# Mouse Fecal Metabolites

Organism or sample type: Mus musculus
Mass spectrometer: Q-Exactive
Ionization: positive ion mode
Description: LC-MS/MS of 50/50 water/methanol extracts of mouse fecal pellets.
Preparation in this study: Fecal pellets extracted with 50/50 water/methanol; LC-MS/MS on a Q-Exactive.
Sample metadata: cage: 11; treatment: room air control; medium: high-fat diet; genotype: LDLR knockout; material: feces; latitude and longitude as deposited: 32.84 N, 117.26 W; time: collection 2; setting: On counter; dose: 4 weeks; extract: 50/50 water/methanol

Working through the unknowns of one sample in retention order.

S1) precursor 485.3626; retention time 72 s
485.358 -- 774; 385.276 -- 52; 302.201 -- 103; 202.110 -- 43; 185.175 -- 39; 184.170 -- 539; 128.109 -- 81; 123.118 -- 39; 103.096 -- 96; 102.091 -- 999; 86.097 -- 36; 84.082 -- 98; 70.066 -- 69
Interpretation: Low-mass fragments fit 84.082 C5H10N+, 70.066 C4H8N+.

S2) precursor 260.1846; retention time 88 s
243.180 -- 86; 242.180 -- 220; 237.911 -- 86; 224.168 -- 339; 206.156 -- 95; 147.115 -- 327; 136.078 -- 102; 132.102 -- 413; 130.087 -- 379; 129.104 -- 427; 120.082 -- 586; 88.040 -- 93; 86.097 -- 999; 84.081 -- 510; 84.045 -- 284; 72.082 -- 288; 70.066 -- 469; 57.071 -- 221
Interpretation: Low-mass fragments fit 132.102 C6H14NO2+, 130.087 C6H12NO2+, 88.040 C3H6NO2+, 84.081 C5H10N+, 72.082 C4H10N+, 70.066 C4H8N+, 57.071 C4H9+. Often a marker: 84.081 (lysine or pipecolate immonium), 70.066 (proline immonium); isomers are possible.

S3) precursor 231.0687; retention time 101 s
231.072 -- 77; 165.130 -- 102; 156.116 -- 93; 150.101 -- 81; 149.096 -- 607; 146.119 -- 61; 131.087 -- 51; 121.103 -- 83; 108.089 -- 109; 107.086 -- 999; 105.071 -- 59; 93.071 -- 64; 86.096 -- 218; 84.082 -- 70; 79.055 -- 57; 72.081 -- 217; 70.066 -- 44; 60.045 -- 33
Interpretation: Low-mass fragments fit 107.086 C8H11+, 105.071 C8H9+, 93.071 C7H9+, 79.055 C6H7+.

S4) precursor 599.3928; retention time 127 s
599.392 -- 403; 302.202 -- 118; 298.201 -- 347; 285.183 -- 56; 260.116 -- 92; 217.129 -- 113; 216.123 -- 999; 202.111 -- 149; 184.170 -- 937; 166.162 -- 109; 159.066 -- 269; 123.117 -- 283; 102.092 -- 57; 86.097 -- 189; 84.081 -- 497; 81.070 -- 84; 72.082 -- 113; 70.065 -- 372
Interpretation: Best ion formula, uncertain: C31H55N2O9+. (p = 0.67).
Fragment ions: 599.392 = C31H55N2O9+ precursor; 302.202 = C23H26+•; 298.201 = C16H28NO4+; 216.123 = C10H18NO4+; 202.111 = C12H14N2O+•; 184.170 = C11H22NO+; 159.066 = C7H11O4+; 123.117 = C9H15+; 102.092 = C5H12NO+; 86.097 = C5H12N+; 84.081 = C5H10N+; 81.070 = C6H9+; 72.082 = C4H10N+; 70.065 = C4H8N+

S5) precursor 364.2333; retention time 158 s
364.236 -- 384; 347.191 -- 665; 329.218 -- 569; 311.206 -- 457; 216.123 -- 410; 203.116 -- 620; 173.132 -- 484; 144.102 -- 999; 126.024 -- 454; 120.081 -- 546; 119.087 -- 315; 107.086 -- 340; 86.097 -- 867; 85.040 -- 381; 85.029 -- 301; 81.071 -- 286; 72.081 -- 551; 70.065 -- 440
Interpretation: Best ion formula, uncertain: C17H34NO7+. Another ion of the same compound would help confirm this. (p = 0.51).
Fragment ions: 364.236 = C17H34NO7+ precursor; 311.206 = C14H31O7+ (loss of C3H3N); 216.123 = C10H18NO4+; 173.132 = C13H17+; 144.102 = C7H14NO2+; 120.081 = C8H10N+; 107.086 = C8H11+; 86.097 = C5H12N+; 85.029 = C4H5O2+; 81.071 = C6H9+; 72.081 = C4H10N+; 70.065 = C4H8N+

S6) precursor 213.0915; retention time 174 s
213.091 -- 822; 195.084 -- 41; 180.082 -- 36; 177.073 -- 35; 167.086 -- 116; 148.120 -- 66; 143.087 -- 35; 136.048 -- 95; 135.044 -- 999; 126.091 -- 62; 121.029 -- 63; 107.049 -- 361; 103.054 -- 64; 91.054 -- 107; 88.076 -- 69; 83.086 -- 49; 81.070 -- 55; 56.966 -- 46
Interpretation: [M+H]+ of C14H12O2; best candidate, uncertain: Pinosylvin, Oc1cc(O)cc(C=Cc2ccccc2)c1. (p = 0.60).
Fragment ions: 213.091 = C14H13O2+ precursor; 167.086 = C13H11+ (loss of CH2O2); 135.044 = C8H7O2+ (loss of C6H6); 121.029 = C7H5O2+ (loss of C7H8); 107.049 = C7H7O+; 103.054 = C8H7+; 91.054 = C7H7+; 81.070 = C6H9+
Chance of each structure for C14H12O2 [M+H]+: 0.60 Pinosylvin, Oc1cc(O)cc(C=Cc2ccccc2)c1; 0.04 2-phenyl-2,3-dihydro-1-benzofuran-4-ol, Oc1cccc2c1CC(c1ccccc1)O2; 0.36 none of these

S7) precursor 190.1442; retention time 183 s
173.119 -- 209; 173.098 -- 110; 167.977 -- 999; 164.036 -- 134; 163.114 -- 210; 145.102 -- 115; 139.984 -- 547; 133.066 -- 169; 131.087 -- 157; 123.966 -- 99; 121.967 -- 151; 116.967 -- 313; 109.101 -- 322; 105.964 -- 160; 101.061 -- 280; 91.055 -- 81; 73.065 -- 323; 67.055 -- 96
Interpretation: Best ion formula, uncertain: C9H20NO3+. Some main peaks are unassigned, so the spectrum may be mixed.

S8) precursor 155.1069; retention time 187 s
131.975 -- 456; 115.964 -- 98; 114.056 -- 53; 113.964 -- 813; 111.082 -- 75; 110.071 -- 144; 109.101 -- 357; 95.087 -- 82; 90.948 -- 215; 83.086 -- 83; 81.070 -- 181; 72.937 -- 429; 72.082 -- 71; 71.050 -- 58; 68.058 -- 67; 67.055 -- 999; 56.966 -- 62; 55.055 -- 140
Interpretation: Best ion formula, uncertain: C9H15O2+. This scan alone may not settle the call. Some main peaks are unassigned, so the spectrum may be mixed.

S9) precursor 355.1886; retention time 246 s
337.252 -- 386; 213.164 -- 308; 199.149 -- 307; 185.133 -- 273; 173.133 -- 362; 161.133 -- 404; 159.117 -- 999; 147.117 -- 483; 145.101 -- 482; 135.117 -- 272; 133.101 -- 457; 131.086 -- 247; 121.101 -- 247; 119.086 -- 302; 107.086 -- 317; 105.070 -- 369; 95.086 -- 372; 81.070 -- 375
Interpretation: Likely formula C20H28O4 ([M+Na]+, ion C20H28NaO4+). (p = 0.78).
Fragment ions: 213.164 = C16H21+; 199.149 = C15H19+; 185.133 = C14H17+; 173.133 = C13H17+; 161.133 = C12H17+; 159.117 = C12H15+; 147.117 = C11H15+; 145.101 = C11H13+; 135.117 = C10H15+; 133.101 = C10H13+; 131.086 = C10H11+; 121.101 = C9H13+; 119.086 = C9H11+; 107.086 = C8H11+; 105.070 = C8H9+; 95.086 = C7H11+; 81.070 = C6H9+

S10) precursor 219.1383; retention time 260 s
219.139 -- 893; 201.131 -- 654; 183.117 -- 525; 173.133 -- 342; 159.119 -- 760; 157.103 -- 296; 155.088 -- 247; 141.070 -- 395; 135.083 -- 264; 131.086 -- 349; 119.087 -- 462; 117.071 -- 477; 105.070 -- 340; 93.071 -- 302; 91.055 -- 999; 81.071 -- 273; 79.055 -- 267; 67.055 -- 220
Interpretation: The ion is C14H19O2+.

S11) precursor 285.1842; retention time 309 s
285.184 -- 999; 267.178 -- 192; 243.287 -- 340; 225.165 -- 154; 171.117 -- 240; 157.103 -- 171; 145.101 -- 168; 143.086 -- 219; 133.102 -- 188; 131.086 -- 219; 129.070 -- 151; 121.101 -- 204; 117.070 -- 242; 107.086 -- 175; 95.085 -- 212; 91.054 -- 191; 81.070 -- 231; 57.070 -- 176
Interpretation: Low-mass fragments fit 171.117 C13H15+, 145.101 C11H13+, 143.086 C11H11+, 133.102 C10H13+, 131.086 C10H11+, 129.070 C10H9+, 121.101 C9H13+, 117.070 C9H9+, 107.086 C8H11+, 95.085 C7H11+, 91.054 C7H7+, 81.070 C6H9+, 57.070 C4H9+. Often a marker: 91.054 (benzyl or tropylium); isomers are possible.

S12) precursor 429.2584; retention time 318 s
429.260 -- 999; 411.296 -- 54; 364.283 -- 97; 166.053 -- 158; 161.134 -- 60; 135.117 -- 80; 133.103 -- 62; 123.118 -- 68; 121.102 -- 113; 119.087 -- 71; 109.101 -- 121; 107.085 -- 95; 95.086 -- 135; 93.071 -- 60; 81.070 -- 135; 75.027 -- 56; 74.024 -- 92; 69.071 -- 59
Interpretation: Low-mass fragments fit 135.117 C10H15+, 121.102 C9H13+, 109.101 C8H13+, 107.085 C8H11+, 95.086 C7H11+, 93.071 C7H9+, 81.070 C6H9+, 74.024 C2H4NO2+, 69.071 C5H9+.

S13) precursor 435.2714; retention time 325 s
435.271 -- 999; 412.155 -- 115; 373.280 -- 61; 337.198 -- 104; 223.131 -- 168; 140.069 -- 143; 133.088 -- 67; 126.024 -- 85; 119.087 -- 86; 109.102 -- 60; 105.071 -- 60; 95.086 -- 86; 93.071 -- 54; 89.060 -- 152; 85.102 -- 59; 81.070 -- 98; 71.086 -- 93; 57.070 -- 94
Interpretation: Best ion formula, uncertain: C23H40NaO6+. (p = 0.55).
Fragment ions: 435.271 = C23H40NaO6+ precursor; 337.198 = C17H30NaO5+ (loss of C6H10O); 223.131 = C11H20NaO3+; 95.086 = C7H11+; 93.071 = C7H9+; 85.102 = C6H13+; 81.070 = C6H9+; 71.086 = C5H11+; 57.070 = C4H9+

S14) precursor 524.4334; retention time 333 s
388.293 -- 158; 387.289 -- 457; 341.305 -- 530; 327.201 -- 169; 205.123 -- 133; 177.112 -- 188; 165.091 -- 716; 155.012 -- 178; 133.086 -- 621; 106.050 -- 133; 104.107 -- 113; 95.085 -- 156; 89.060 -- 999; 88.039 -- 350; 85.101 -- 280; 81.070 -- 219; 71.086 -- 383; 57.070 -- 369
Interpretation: Low-mass fragments fit 106.050 C3H8NO3+, 104.107 C5H14NO+, 95.085 C7H11+, 89.060 C4H9O2+, 88.039 C3H6NO2+, 85.101 C6H13+, 81.070 C6H9+, 71.086 C5H11+, 57.070 C4H9+. Often a marker: 89.060 (polyethylene glycol unit); isomers are possible.
